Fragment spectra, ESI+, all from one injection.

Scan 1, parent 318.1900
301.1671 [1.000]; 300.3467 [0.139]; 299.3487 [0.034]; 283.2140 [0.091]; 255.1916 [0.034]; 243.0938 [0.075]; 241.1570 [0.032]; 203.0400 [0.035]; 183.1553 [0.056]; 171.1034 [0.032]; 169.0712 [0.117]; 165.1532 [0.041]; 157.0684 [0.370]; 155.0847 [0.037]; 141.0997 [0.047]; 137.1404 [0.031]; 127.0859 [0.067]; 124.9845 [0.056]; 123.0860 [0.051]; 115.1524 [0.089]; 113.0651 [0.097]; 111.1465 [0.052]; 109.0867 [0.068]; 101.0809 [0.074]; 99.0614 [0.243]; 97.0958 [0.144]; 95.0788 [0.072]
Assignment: Ion formula probably C15H28NO6+. This scan alone may not settle the call. RT = 4.4 min

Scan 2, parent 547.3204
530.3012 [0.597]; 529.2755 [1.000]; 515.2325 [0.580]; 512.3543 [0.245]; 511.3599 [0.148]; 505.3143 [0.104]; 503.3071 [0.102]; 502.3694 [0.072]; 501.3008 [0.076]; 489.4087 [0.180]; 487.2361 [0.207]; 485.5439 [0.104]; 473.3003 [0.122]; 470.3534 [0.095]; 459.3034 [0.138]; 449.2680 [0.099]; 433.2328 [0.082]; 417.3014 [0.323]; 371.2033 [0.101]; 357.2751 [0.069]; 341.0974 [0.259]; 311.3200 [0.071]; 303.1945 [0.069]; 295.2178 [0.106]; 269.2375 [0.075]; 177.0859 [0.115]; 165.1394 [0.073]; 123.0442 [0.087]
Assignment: Low-mass fragments fit 165.1394 C10H17N2+, 123.0442 C7H7O2+. RT = 4.4 min

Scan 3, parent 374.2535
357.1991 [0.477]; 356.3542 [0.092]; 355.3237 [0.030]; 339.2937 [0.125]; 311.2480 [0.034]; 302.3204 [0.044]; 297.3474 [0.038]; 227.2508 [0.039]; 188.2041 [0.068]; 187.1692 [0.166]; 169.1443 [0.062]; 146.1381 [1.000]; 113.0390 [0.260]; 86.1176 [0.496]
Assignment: Low-mass fragments fit 169.1443 C8H17N4+, 113.0390 C9H5+. RT = 3.4 min

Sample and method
Species: Homo sapiens
Mass spectrometer: LTQ Orbitrap Velos
Study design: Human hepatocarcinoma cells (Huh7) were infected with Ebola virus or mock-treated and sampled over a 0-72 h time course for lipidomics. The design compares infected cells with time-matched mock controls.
Time: 0 h
Extract: chloroform/methanol lipid phase (MPLEx)
Treatment: mock infection (no virus)
Method: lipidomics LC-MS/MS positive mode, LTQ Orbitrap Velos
Material: hepatocarcinoma cell line cells
Data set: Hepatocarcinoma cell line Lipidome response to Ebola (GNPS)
Keywords: omics, lipidomics, Ebola
